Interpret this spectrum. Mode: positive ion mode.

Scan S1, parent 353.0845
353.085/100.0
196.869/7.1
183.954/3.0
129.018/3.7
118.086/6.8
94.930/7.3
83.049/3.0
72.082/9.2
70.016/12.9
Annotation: Low-mass fragments fit 118.086 C5H12NO2+, 83.049 C5H7O+. Collision energy 27.5.

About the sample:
Species named by the depositors: Begonia cucullata
Acquired on: Q Exactive
Project: Reference metabolome of Begonia cucullata, several tissues, redundant spectra removed
